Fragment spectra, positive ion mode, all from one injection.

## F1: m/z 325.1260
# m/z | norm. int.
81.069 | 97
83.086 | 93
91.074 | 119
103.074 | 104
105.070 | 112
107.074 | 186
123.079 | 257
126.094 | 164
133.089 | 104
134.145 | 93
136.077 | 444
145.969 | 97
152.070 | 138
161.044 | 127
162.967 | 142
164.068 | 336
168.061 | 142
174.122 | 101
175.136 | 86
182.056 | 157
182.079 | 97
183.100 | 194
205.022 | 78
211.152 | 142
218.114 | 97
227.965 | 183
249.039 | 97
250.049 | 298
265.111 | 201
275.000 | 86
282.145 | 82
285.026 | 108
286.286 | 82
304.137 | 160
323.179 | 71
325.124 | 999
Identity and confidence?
Fragments with one fitting formula: 105.070 C8H9+, 83.086 C6H11+, 81.069 C6H9+. Retention time: 138 s.

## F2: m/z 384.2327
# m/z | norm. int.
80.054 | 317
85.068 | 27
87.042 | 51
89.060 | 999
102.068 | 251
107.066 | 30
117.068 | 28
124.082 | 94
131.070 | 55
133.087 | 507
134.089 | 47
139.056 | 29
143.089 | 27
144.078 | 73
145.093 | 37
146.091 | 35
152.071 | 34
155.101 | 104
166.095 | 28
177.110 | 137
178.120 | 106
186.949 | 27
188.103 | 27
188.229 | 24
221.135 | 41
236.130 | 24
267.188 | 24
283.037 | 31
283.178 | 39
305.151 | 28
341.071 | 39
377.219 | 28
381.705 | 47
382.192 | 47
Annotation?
Fragments with one fitting formula: 133.087 C6H13O3+, 89.060 C4H9O2+. Retention time: 147 s.

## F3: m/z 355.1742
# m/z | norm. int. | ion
91.053 | 67 | 
93.069 | 52 | C7H9+
105.070 | 101 | C8H9+
113.065 | 40 | 
116.059 | 43 | 
117.068 | 44 | 
119.087 | 78 | C9H11+
129.070 | 75 | C10H9+
133.102 | 169 | C10H13+
134.078 | 58 | 
135.118 | 55 | 
136.122 | 56 | 
145.066 | 65 | 
147.079 | 85 | 
151.108 | 94 | 
159.116 | 60 | 
161.094 | 40 | 
169.077 | 47 | 
169.123 | 63 | C10H17O2+ (loss of C8H10O5)
175.112 | 248 | C12H15O+ (loss of C6H12O6)
176.121 | 118 | C12H16O+•
183.097 | 90 | 
183.158 | 45 | 
213.145 | 41 | 
233.115 | 46 | 
235.132 | 999 | C14H19O3+ (loss of C4H8O4)
236.138 | 80 | 
237.149 | 137 | C14H21O3+ (loss of C4H6O4)
247.170 | 41 | C16H23O2+ (loss of C2H4O5)
273.177 | 51 | 
292.251 | 46 | 
293.134 | 455 | 
294.143 | 63 | 
295.162 | 106 | 
353.158 | 977 | 
355.171 | 150 | 
Which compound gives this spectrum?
C18H27O7+; most likely C18H26O7 as [M+H]+. No structure assigned. Retention time: 175 s.
Candidates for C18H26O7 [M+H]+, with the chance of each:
- CC(=O)OCC(OC(C)=O)C(OC(C)=O)C1CC(C)=C(C)CC1C=O (19%)
- none of these (81%)

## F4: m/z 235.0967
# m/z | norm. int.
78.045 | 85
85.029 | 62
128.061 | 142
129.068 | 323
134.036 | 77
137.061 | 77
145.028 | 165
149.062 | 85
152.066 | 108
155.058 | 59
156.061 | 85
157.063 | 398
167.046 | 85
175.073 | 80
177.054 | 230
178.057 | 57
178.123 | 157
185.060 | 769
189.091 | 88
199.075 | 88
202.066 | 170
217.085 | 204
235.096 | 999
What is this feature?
C13H15O4+; most likely C13H14O4 as [M+H]+. No structure assigned. Retention time: 202 s.

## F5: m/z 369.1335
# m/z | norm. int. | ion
91.053 | 39 | 
106.090 | 25 | 
107.082 | 49 | 
117.032 | 195 | 
118.041 | 26 | 
131.049 | 22 | 
131.114 | 36 | 
134.034 | 29 | 
136.051 | 56 | 
137.057 | 70 | 
143.094 | 32 | 
145.028 | 477 | C9H5O2+
146.035 | 45 | 
146.114 | 24 | 
148.991 | 25 | 
149.060 | 124 | C9H9O2+
149.128 | 28 | 
151.040 | 32 | 
161.136 | 22 | 
175.076 | 89 | C11H11O2+ (loss of C10H10O4)
177.054 | 999 | C10H9O3+ (loss of C11H12O3)
178.058 | 141 | 
195.119 | 23 | 
217.089 | 26 | 
219.067 | 82 | 
225.093 | 83 | 
234.244 | 23 | 
245.084 | 68 | 
253.085 | 41 | C16H13O3+ (loss of C5H8O3)
255.096 | 25 | 
263.905 | 32 | 
285.114 | 359 | C17H17O4+ (loss of C4H4O2)
286.116 | 77 | 
321.076 | 24 | 
351.254 | 28 | 
369.133 | 226 | C21H21O6+ (precursor)
Identity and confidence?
Tentatively curcumin, COc1cc(C=CC(=O)CC(=O)C=Cc2ccc(O)c(OC)c2)ccc1O (C21H20O6, [M+H]+). Retention time: 236 s.
Candidates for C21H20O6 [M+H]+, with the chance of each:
- curcumin, COc1cc(C=CC(=O)CC(=O)C=Cc2ccc(O)c(OC)c2)ccc1O (57%)
- none of these (43%)

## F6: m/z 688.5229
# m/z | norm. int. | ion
79.055 | 39 | C6H7+
85.102 | 187 | 
87.043 | 56 | 
89.059 | 730 | C4H9O2+
91.054 | 46 | C7H7+
113.058 | 35 | 
117.073 | 35 | 
117.090 | 82 | C6H13O2+
121.099 | 43 | 
131.085 | 78 | C10H11+
133.086 | 586 | C6H13O3+
134.088 | 70 | 
169.195 | 47 | C12H25+
175.099 | 52 | 
177.111 | 354 | 
213.220 | 35 | C14H29O+
218.123 | 35 | 
221.141 | 99 | C13H19NO2+•
222.146 | 34 | 
257.249 | 143 | C16H33O2+
265.164 | 61 | C12H25O6+
266.171 | 31 | 
291.233 | 42 | C19H31O2+
301.273 | 149 | C18H37O3+
309.193 | 44 | C14H29O7+
327.195 | 35 | C21H27O3+
371.226 | 35 | 
451.371 | 40 | 
503.306 | 86 | C22H47O12+ (loss of C12H27N)
627.464 | 35 | 
671.493 | 571 | C34H71O12+ (loss of NH3)
672.495 | 188 | 
673.505 | 48 | 
685.435 | 129 | 
686.431 | 50 | 
688.521 | 999 | C34H74NO12+ (precursor)
Identity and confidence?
[M+NH4]+ of C34H70O12; a weak lead is CCCCCCCCCCCCOCCOCCOCCOCCOCCOCCOCCOCCOCCOCCOCCO or something close to it. Class: Organooxygen compounds. Retention time: 274 s.
Candidates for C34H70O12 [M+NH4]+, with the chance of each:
- CCCCCCCCCCCCOCCOCCOCCOCCOCCOCCOCCOCCOCCOCCOCCO (39%)
- none of these (61%)

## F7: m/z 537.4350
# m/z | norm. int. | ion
83.086 | 42 | C6H11+
85.102 | 81 | C6H13+
87.044 | 48 | C4H7O2+
89.060 | 999 | 
90.063 | 25 | 
97.101 | 57 | C7H13+
99.117 | 67 | C7H15+
107.071 | 36 | 
111.117 | 43 | C8H15+
117.091 | 20 | 
125.136 | 27 | 
127.149 | 35 | 
133.086 | 759 | 
134.090 | 37 | 
139.151 | 32 | 
169.194 | 27 | 
175.100 | 24 | 
177.112 | 373 | 
211.242 | 75 | C15H31+
221.137 | 61 | 
222.139 | 21 | 
239.155 | 30 | 
255.253 | 21 | 
265.169 | 21 | 
283.175 | 22 | 
283.262 | 35 | 
284.262 | 21 | 
299.296 | 82 | C19H39O2+
327.200 | 129 | C14H31O8+
343.323 | 35 | 
493.414 | 29 | 
535.327 | 33 | 
537.435 | 58 | C29H61O8+ (precursor)
Annotation?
C29H61O8+; most likely C29H60O8 as [M+H]+. No structure assigned. Class: Organooxygen compounds. A better scan would help confirm this. Retention time: 347 s.
Candidates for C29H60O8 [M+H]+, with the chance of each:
- CCCCCCCCCCCCCCCOCCOCCOCCOCCOCCOCCOCCO (33%)
- CC(C)CCCC(C)CCCC(C)CCOCCOCCOCCOCCOCCOCCOCCO (3%)
- none of these (64%)

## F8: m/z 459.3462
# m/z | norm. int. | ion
81.070 | 106 | C6H9+
83.086 | 58 | C6H11+
85.101 | 63 | C6H13+
95.083 | 35 | 
109.102 | 54 | C8H13+
113.119 | 54 | 
121.066 | 45 | 
122.073 | 60 | 
133.102 | 42 | C10H13+
135.080 | 68 | C9H11O+
136.084 | 45 | 
137.098 | 77 | 
137.132 | 52 | C10H17+
145.065 | 60 | C10H9O+
149.099 | 67 | 
159.122 | 42 | 
164.084 | 103 | C10H12O2+•
165.092 | 999 | C10H13O2+
175.076 | 45 | C11H11O2+
177.088 | 75 | 
185.144 | 39 | 
191.104 | 130 | 
192.187 | 38 | 
199.131 | 113 | 
205.126 | 141 | 
217.123 | 44 | C14H17O2+
245.154 | 46 | C16H21O2+
311.295 | 953 | C20H39O2+ (loss of C9H8O2)
312.300 | 94 | 
413.340 | 338 | C28H45O2+ (loss of CH2O2)
441.335 | 116 | C29H45O3+ (loss of H2O)
442.339 | 79 | 
456.338 | 91 | 
457.306 | 46 | 
457.353 | 192 | 
459.351 | 106 | C29H47O4+ (precursor)
What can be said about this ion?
C29H47O4+; most likely C29H46O4 as [M+H]+. No structure assigned. Class: Prenol lipids. Retention time: 401 s.
Candidates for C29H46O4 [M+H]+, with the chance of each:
- CC(=CCCC(C)CCCC(C)CCCC1(C)CCc2c(C)c(O)c(C)c(C)c2O1)C(=O)O (in silico) (8%)
- Cc1c(C)c2c(c(C=O)c1O)CCC(C)(C(=O)CCC(C)CCCC(C)CCCC(C)C)O2 (5%)
- none of these (87%)

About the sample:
Source: Homo sapiens
MS platform: maXis
Method: RP C18 LC-MS/MS positive, maXis qTOF
Extract: 90% ethanol
Material: feces (swab extract)
Data set: AMG 500 antibiotics 09222016
Tags: Fecal, American Gut, antibiotic
Accession: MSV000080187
